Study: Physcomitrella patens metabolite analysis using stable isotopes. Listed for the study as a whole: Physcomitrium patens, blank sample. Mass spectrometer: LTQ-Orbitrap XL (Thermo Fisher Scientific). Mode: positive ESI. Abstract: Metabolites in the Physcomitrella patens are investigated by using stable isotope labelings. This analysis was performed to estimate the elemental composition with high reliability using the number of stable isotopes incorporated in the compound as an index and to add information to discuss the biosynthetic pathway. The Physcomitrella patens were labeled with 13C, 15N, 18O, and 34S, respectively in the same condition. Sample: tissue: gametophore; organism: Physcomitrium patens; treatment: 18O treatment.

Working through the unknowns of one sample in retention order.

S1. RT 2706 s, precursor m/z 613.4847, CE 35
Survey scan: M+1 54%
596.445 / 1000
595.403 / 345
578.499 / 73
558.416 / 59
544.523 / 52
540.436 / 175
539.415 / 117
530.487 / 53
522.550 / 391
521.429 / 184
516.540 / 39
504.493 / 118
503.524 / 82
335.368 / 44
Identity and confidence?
Tentative composition C39H65O5+. This scan alone may not settle the call.

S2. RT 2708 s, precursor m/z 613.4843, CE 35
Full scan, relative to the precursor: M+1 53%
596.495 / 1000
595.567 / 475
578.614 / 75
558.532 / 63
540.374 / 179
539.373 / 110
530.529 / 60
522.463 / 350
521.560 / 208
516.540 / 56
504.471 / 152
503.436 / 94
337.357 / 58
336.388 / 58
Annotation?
Tentative composition C39H65O5+. This scan alone may not settle the call. Much of the strong signal is not assigned to this ion.

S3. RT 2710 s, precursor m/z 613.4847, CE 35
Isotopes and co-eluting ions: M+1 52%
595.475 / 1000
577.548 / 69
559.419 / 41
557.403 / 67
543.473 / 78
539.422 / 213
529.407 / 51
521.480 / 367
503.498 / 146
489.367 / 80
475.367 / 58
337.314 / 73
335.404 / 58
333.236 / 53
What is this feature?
Tentative composition C39H65O5+. This scan alone may not settle the call.
Peak assignments: 529.407 C37H53O2+ loss of C2H12O3; 543.473 C36H63O3+ loss of C3H2O2; 595.475 C39H63O4+ loss of H2O

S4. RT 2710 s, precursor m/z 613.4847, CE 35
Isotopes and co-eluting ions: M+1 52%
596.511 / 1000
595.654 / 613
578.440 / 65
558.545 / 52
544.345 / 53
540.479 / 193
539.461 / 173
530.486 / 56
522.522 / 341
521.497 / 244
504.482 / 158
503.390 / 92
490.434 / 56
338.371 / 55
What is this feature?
Tentative composition C39H65O5+. This scan alone may not settle the call. Much of the strong signal is not assigned to this ion.

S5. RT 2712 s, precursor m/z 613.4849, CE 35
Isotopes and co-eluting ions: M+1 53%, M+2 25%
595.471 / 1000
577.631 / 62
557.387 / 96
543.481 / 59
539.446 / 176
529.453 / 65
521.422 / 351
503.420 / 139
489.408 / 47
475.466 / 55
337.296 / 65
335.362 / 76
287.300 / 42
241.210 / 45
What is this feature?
Tentative composition C39H65O5+. This scan alone may not settle the call.
Peak assignments: 503.420 C36H55O+; 521.422 C32H57O5+ loss of C7H8; 539.446 C36H59O3+ loss of C3H6O2; 543.481 C36H63O3+ loss of C3H2O2; 595.471 C39H63O4+ loss of H2O

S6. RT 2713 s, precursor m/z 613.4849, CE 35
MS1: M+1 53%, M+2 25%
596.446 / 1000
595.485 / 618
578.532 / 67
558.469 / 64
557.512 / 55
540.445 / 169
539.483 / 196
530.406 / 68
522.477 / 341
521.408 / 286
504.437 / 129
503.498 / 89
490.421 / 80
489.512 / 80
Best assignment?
Tentative composition C39H65O5+. This scan alone may not settle the call.

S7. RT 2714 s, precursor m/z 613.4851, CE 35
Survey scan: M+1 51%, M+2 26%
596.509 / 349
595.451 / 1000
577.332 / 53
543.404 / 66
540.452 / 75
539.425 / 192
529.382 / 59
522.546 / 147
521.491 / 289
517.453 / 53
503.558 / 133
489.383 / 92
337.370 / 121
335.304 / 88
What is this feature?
Tentative composition C39H65O5+. This scan alone may not settle the call. Much of the strong signal is not assigned to this ion.

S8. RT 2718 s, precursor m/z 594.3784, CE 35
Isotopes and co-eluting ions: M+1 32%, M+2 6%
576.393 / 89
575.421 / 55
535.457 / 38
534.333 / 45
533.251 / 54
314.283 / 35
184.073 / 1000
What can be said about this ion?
A weak lead: PC 21:1;O, C29H56NO9P, [M+H]+. This scan alone may not settle the call.
Peak assignments: 184.073 C5H15NO4P+

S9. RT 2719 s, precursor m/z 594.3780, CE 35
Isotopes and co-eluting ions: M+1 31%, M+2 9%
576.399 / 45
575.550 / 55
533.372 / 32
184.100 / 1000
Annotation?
Tentative composition C29H57NO9P+. This scan alone may not settle the call.

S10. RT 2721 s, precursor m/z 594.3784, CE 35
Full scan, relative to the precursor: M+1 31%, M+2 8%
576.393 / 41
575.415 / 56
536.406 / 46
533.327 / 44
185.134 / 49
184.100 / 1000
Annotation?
Tentative composition C29H57NO9P+. This scan alone may not settle the call.
Peak assignments: 185.134 C14H17+; 533.327 C27H50O8P+ loss of C2H7NO

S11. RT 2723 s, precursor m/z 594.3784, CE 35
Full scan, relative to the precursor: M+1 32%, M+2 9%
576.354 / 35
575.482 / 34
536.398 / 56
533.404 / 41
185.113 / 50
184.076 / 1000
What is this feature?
A weak lead: PC 21:1;O, C29H56NO9P, [M+H]+. This scan alone may not settle the call.
Peak assignments: 184.076 C12H10NO+

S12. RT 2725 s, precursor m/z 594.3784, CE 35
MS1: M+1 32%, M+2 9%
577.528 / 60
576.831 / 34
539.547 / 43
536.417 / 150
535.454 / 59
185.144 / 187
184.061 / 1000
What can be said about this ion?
A weak lead: PC 21:1;O, C29H56NO9P, [M+H]+. This scan alone may not settle the call.
Peak assignments: 184.061 C8H10NO4+

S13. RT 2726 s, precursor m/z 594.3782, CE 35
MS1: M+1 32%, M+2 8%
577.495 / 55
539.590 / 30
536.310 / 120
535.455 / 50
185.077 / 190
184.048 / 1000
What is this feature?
Tentative composition C29H57NO9P+. This scan alone may not settle the call.

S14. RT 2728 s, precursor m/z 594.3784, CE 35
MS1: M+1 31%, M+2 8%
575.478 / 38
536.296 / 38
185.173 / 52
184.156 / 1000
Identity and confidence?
Tentative composition C29H57NO9P+. This scan alone may not settle the call. Much of the strong signal is not assigned to this ion.

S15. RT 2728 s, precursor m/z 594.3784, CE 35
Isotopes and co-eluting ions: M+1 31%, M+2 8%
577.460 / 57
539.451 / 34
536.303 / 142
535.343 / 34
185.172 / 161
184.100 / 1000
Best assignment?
A weak lead: PC 21:1;O, C29H56NO9P, [M+H]+. This scan alone may not settle the call.
Peak assignments: 536.303 C25H47NO9P+ loss of C4H10

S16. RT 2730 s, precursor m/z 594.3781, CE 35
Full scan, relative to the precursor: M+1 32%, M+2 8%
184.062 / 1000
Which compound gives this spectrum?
A weak lead: PC 21:1;O, C29H56NO9P, [M+H]+. This scan alone may not settle the call.
Peak assignments: 184.062 C8H10NO4+

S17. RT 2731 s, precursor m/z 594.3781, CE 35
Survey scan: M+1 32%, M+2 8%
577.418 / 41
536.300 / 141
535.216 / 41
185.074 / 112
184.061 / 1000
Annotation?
A weak lead: PC 21:1;O, C29H56NO9P, [M+H]+. This scan alone may not settle the call.
Peak assignments: 184.061 C8H10NO4+; 536.300 C25H47NO9P+ loss of C4H10

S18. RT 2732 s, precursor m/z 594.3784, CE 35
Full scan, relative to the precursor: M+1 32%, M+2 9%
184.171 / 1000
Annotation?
A weak lead: PC 21:1;O, C29H56NO9P, [M+H]+. This scan alone may not settle the call.
Peak assignments: 184.171 C11H22NO+

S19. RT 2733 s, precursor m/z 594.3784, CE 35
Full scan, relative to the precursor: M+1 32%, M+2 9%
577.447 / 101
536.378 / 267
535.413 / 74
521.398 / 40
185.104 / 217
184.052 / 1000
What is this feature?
A weak lead: PC 21:1;O, C29H56NO9P, [M+H]+. This scan alone may not settle the call.

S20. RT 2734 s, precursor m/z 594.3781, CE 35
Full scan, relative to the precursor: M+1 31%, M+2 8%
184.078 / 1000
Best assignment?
Tentative composition C29H57NO9P+. This scan alone may not settle the call. Much of the strong signal is not assigned to this ion.

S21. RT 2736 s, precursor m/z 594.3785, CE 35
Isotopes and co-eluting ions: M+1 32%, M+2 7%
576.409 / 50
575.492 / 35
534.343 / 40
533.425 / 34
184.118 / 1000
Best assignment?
Tentative composition C29H57NO9P+. This scan alone may not settle the call. Much of the strong signal is not assigned to this ion.

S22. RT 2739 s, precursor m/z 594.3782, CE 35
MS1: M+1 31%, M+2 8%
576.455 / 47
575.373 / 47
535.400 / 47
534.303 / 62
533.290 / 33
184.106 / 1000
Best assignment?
Tentative composition C29H57NO9P+. This scan alone may not settle the call. Much of the strong signal is not assigned to this ion.

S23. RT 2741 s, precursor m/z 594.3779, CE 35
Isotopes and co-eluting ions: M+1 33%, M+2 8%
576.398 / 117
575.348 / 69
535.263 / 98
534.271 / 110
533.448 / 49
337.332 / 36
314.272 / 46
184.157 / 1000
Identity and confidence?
Tentative composition C29H57NO9P+. This scan alone may not settle the call. Much of the strong signal is not assigned to this ion.

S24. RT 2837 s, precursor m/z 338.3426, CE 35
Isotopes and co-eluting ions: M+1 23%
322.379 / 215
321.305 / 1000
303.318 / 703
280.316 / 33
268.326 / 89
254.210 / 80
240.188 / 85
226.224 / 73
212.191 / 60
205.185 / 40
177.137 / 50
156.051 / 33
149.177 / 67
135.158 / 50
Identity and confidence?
Tentative composition C22H44NO+. This spectrum alone may not be enough to confirm it.

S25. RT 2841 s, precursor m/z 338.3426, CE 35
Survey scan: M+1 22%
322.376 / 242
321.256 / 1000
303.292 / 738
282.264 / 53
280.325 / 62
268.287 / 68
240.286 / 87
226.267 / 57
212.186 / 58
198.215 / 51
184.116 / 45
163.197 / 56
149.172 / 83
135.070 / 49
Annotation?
Tentative composition C22H44NO+. This scan alone may not settle the call. Much of the strong signal is not assigned to this ion.

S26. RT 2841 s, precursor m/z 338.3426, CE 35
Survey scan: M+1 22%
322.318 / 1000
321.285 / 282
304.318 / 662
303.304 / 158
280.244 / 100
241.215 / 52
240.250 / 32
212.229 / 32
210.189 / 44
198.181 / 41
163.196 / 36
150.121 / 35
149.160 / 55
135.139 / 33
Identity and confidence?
Tentative composition C22H44NO+. This scan alone may not settle the call. Much of the strong signal is not assigned to this ion.

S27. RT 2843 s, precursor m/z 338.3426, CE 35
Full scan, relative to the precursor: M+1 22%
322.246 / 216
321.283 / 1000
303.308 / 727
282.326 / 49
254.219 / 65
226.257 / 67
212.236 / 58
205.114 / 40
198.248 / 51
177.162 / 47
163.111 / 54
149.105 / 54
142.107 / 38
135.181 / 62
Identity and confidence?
Tentative composition C22H44NO+. This scan alone may not settle the call. Much of the strong signal is not assigned to this ion.

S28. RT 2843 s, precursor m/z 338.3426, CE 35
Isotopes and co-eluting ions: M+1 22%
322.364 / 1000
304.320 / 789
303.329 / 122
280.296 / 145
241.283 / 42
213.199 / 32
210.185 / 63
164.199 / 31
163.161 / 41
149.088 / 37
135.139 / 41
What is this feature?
Tentative composition C22H44NO+. This scan alone may not settle the call. Much of the strong signal is not assigned to this ion.

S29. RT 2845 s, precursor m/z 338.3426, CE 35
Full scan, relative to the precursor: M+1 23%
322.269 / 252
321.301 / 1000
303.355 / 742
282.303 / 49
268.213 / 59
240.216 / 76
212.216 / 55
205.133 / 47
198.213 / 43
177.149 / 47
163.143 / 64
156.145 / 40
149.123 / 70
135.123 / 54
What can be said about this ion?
Tentative composition C22H44NO+. This scan alone may not settle the call.
